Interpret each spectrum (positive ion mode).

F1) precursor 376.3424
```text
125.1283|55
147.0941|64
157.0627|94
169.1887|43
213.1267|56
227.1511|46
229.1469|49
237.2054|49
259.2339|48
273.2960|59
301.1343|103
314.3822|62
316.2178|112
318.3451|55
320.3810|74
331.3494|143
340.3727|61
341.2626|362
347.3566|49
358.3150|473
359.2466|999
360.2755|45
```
Ion formula probably C21H46NO4+. A better scan would help confirm this. Some main peaks are unassigned, so the spectrum may be mixed. Retention time: 33.3 min.

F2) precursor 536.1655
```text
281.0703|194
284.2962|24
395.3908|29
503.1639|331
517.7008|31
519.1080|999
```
Reads as siloxane background ion. A better scan would help confirm this. Estimated probability 0.93. Retention time: 33.3 min.

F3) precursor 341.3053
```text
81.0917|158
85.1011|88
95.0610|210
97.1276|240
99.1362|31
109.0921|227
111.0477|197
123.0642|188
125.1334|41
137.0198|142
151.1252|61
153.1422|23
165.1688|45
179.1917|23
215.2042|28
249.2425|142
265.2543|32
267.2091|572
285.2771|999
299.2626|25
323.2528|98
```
Ion formula C21H41O3+; adduct and structure open. A better scan would help confirm this. Retention time: 33.4 min.

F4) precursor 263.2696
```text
95.0857|22
132.1384|999 "C7H18NO+"
245.2263|25
```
Ion formula probably C14H35N2O2+. Estimated probability 0.74. Retention time: 33.5 min.

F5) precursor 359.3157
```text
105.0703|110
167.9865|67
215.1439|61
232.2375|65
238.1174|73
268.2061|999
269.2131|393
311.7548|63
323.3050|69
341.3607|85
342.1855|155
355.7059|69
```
Ion formula probably C21H43O4+. A better scan would help confirm this. Retention time: 33.7 min.

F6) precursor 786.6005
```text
183.9951|999
184.8430|28
522.3826|31
601.5789|190 "C37H77O5+"
727.6262|47
768.4664|74
769.5361|46
```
Ion formula probably C44H85NO8P+. Likely class: Glycerophospholipids. Estimated probability 0.77. Retention time: 33.8 min.

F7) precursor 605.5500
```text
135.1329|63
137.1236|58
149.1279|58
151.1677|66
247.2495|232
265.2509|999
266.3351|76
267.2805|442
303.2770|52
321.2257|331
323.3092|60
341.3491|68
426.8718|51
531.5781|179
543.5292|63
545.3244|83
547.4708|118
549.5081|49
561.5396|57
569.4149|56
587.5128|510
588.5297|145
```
Ion formula C39H73O4+; adduct and structure open. A better scan would help confirm this. Retention time: 33.9 min.

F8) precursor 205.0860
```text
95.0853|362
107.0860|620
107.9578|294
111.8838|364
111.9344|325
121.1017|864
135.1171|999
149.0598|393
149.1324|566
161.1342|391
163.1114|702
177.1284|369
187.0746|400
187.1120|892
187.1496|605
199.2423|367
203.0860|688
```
Ion formula probably C12H13O3+. This spectrum alone may not be enough to confirm it. Retention time: 33.9 min.

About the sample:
Sample origin: Homo sapiens
Instrument: LTQ Orbitrap Velos
Extract: MPLEx chloroform/methanol, lipid phase
Method: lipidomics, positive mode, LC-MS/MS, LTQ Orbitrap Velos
Time: 12 h
Material: primary human airway epithelial cells
Treatment: icMERS-CoV infection
Title: Primary human airway epithelial cells lipidome response to an icMERS coronavirus
